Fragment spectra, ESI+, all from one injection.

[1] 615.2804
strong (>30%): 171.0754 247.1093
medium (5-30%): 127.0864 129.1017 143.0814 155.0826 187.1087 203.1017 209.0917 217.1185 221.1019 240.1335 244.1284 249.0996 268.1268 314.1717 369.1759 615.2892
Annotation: Likely formula C26H42N6O9S ([M+H]+, ion C26H43N6O9S+). Likely class: Polypeptides. Estimated probability 0.87. tR 226 s.
Structure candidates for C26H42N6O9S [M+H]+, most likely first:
  CSCCC(NC(=O)C1CCCN1C(=O)C(CCC(=O)O)NC(=O)C(CCCCN)NC(=O)C1CCC(=O)N1)C(=O)O (in silico), p=0.21
  other, p=0.79
Assigned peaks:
  127.0864 C6H11N2O+
  129.1017 C6H13N2O+
  143.0814 C6H11N2O2+
  171.0754 C7H11N2O3+
  187.1087 C11H13N3+•
  203.1017 C8H15N2O4+
  209.0917 C10H13N2O3+
  240.1335 C11H18N3O3+
  244.1284 C10H18N3O4+
  249.0996 C8H17N4O3S+
  369.1759 C16H25N4O6+

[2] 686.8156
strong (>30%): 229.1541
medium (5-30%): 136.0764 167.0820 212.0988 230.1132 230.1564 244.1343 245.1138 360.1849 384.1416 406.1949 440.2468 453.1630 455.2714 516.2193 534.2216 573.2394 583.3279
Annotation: Unassigned. tR 388 s.

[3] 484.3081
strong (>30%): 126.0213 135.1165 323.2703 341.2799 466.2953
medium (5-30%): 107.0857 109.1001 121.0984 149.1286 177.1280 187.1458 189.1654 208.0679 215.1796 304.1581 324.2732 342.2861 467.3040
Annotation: [M+H]+ of C26H45NO5S; best candidate, uncertain: Taurolithocholic acid, CC(CCC(=O)NCCS(=O)(=O)O)C1CCC2C3CCC4CC(O)CCC4(C)C3CCC12C. Estimated probability 0.50. tR 427 s.
Structure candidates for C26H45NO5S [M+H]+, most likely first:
  Taurolithocholic acid, CC(CCC(=O)NCCS(=O)(=O)O)C1CCC2C3CCC4CC(O)CCC4(C)C3CCC12C, p=0.50
  CC(CCC(=O)NCCS(=O)(=O)O)C1CCC2C3CCC4CC(O)CCC4(C)C3CC(C)C12, p=0.04
  other, p=0.46
Assigned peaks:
  107.0857 C8H11+
  109.1001 C8H13+
  126.0213 C2H8NO3S+
  135.1165 C10H15+
  189.1654 C11H25S+
  215.1796 C16H23+
  304.1581 C14H26NO4S+
  323.2703 C24H35+
  466.2953 C26H44NO4S+
  467.3040 C26H45NO4S+•

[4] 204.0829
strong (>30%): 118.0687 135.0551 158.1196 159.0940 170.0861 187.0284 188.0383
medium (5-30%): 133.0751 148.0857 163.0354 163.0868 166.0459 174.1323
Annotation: Not annotated. tR 632 s.

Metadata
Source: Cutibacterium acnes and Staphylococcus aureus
MS platform: maXis
Method: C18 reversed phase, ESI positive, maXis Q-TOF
Material: culture supernatant XAD16 extract
Strain: KPA171202 and JE2
Setting: anaerobic culture
Medium: BHI liquid medium
Treatment: coculture
Project: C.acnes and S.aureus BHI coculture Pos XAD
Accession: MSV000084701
